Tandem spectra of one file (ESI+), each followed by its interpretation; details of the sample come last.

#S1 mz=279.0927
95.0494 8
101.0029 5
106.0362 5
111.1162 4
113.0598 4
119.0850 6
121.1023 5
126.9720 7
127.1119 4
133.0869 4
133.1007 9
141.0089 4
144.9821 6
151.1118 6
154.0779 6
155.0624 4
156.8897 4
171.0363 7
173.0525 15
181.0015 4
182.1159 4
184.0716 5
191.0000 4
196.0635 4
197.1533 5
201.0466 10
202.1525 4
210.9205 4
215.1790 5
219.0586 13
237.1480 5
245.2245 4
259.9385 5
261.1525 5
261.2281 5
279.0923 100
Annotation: Neutral losses: C6H6 to 201.0466. Retention 22.7 min.

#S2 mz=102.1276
58.0652 33 C3H8N+ (C3H8 lost)
61.0285 3
70.0509 5
72.0804 3 C4H10N+ (C2H6 lost)
74.0961 13 C4H12N+ (C2H4 lost)
88.0230 5
97.0269 5
102.1275 100 C6H16N+ precursor
Annotation: Likely Triethylamine, CCN(CC)CC (C6H15N, [M+H]+). (p = 0.70). Retention 22.7 min.
Candidates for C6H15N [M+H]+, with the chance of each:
- Triethylamine, CCN(CC)CC (0.70)
- not listed (0.30)

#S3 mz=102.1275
46.0648 3 C2H8N+ (C4H8 lost)
56.0492 5
58.0647 26 C3H8N+ (C3H8 lost)
59.0612 5
74.0963 11 C4H12N+ (C2H4 lost)
75.0994 3
88.0234 4
97.0295 3
99.0060 3
102.1274 100 C6H16N+ precursor
Annotation: C6H16N+; most likely C6H15N as [M+H]+. No structure assigned. Likely class: Organonitrogen compounds. (p = 0.87). Retention 22.7 min.
Candidates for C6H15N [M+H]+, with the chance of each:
- Triethylamine, CCN(CC)CC (0.48)
- not listed (0.52)

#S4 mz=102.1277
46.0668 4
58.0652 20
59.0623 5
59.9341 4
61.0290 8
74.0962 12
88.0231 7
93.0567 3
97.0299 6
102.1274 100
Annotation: Ion formula C6H16N+; adduct and structure open. This scan alone may not settle the call. Retention 22.7 min.

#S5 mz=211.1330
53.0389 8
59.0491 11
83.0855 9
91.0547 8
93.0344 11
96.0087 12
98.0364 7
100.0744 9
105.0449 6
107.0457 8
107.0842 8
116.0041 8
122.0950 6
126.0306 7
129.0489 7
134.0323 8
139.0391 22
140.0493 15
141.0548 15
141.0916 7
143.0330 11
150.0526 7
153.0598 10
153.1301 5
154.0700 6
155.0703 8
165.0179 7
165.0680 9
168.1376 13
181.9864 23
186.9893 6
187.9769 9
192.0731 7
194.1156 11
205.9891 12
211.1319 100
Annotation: Neutral losses: C4H8 to 155.0703. Small ions: 155.0703 C8H11O3+, 141.0916 C8H13O2+, 141.0548 C7H9O3+, 139.0391 C7H7O3+, 91.0547 C7H7+, 83.0855 C6H11+, 59.0491 C3H7O+, 53.0389 C4H5+. Retention 22.8 min.

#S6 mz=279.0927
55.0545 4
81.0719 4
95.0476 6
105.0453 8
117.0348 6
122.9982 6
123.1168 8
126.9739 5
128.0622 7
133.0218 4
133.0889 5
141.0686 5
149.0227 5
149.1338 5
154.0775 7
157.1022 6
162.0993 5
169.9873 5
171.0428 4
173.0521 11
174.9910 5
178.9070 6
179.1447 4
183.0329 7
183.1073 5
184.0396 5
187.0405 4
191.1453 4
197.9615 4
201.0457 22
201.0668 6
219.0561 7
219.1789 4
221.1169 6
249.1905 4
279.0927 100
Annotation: [M+H]+ of C18H15OP; best candidate, uncertain: Triphenylphosphine oxide, O=P(c1ccccc1)(c1ccccc1)c1ccccc1. Retention 22.8 min.

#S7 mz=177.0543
80.0491 5
91.0529 7
92.0507 5
92.0663 4
93.0363 7
102.0314 6
102.9857 6
110.0509 7
116.0649 7
119.0490 10 C8H7O+ (C2H2O2 lost)
121.0283 21 C7H5O2+ (C3H4O lost)
121.9687 7
123.0340 5
127.9664 5
131.0617 6
135.1184 4
136.0200 6
148.0777 5
149.0241 100 C8H5O3+ (C2H4 lost)
151.9382 4
152.9684 6
161.0578 7
161.0816 9
162.0683 6
164.0410 6
164.9841 4
168.9690 5
177.0531 4 C10H9O3+ precursor
Annotation: C10H9O3+; most likely C10H8O3 as [M+H]+. No structure assigned. (p = 0.84). Retention 22.8 min.

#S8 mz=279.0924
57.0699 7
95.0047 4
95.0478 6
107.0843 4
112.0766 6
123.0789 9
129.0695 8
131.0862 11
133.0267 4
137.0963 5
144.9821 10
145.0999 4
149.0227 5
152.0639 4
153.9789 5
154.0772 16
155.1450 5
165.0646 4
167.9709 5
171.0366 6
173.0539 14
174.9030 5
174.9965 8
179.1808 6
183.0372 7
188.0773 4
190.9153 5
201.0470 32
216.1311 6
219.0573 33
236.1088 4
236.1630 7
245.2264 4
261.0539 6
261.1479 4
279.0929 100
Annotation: Ion formula C18H16OP+; adduct and structure open. Retention 22.8 min.

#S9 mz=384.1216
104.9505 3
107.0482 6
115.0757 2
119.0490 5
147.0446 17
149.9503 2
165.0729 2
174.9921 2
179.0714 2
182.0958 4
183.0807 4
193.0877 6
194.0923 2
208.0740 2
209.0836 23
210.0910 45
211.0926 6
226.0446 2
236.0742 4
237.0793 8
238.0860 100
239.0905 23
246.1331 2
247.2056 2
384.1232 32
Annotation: Candidate ion formulas, none certain: C16H22N3O6S+ (92% of fragment height). Retention 22.9 min.

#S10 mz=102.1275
58.0647 42 C3H8N+ (C3H8 lost)
61.0280 9
72.0817 5 C4H10N+ (C2H6 lost)
79.0417 6
91.0034 5
97.0282 6
100.0724 5
102.1276 100 C6H16N+ precursor
Annotation: Likely Triethylamine, CCN(CC)CC (C6H15N, [M+H]+). Likely class: Organonitrogen compounds. This scan alone may not settle the call. (p = 0.76). Retention 22.9 min.
Candidates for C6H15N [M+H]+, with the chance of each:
- Triethylamine, CCN(CC)CC (0.76)
- not listed (0.24)

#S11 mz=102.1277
46.0650 20 C2H8N+ (C4H8 lost)
56.9693 4
58.0649 29 C3H8N+ (C3H8 lost)
58.0734 12
72.0806 6 C4H10N+ (C2H6 lost)
74.0957 47 C4H12N+ (C2H4 lost)
82.0234 8
95.0295 5
102.1280 100 C6H16N+ precursor
Annotation: Tentatively Triethylamine, CCN(CC)CC or a related isomer (C6H15N, [M+H]+). (p = 0.51). Retention 22.9 min.
Candidates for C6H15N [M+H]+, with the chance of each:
- Triethylamine, CCN(CC)CC (0.47)
- not listed (0.53)

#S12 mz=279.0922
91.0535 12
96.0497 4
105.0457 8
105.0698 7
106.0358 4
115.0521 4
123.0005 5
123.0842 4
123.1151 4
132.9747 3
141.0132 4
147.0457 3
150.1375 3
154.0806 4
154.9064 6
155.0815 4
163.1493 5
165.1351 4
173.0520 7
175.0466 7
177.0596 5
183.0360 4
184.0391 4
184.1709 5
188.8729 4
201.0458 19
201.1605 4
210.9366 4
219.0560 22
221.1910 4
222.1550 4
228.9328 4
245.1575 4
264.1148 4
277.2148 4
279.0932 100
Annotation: Best ion formula, uncertain: C18H16OP+. Retention 22.9 min.

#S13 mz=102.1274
46.0648 15 C2H8N+ (C4H8 lost)
58.0648 29 C3H8N+ (C3H8 lost)
60.0449 6
61.0321 4
72.0809 20 C4H10N+ (C2H6 lost)
74.0958 22 C4H12N+ (C2H4 lost)
84.0415 5
100.0777 4
102.1278 100 C6H16N+ precursor
Annotation: C6H16N+; most likely C6H15N as [M+H]+. No structure assigned. (p = 0.86). Retention 23.0 min.
Candidates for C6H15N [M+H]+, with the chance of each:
- Triethylamine, CCN(CC)CC (0.47)
- not listed (0.53)

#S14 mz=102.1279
46.0645 4 C2H8N+ (C4H8 lost)
53.0139 5
58.0647 30 C3H8N+ (C3H8 lost)
59.0621 4
72.0816 10 C4H10N+ (C2H6 lost)
74.0981 14
75.0988 4
100.0255 6
102.1275 100 C6H16N+ precursor
Annotation: Likely Triethylamine, CCN(CC)CC (C6H15N, [M+H]+). Likely class: Organonitrogen compounds. This scan alone may not settle the call. (p = 0.74). Retention 23.0 min.
Candidates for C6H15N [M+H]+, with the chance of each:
- Triethylamine, CCN(CC)CC (0.74)
- not listed (0.26)

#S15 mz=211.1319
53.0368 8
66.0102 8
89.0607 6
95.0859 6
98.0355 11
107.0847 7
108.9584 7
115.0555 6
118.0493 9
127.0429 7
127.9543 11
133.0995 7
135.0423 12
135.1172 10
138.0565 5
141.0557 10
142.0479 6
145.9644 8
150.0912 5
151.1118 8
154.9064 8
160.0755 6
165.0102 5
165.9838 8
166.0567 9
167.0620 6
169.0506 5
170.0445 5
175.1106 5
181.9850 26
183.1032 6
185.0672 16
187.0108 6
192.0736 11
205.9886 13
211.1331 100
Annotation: Best ion formula, uncertain: C12H19O3+. Retention 23.0 min.

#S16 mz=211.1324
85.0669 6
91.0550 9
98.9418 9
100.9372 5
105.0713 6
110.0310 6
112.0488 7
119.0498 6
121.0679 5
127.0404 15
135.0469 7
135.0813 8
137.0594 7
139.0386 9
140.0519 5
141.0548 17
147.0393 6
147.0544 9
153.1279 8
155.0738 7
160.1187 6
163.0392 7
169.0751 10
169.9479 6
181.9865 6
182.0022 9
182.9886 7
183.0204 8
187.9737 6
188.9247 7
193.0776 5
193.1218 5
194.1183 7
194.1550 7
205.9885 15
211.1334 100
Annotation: Ion formula C12H19O3+; adduct and structure open. Retention 23.0 min.

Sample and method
Sample origin: Stereospermum acuminatissimum
Study design: Dereplication of iridoid-type compounds in an extract of Stereospermum acuminatissimum using GNPS molecular networking.
Data set: extraction of irridoids from stereospermum genus.
Tags: iridoids
MassIVE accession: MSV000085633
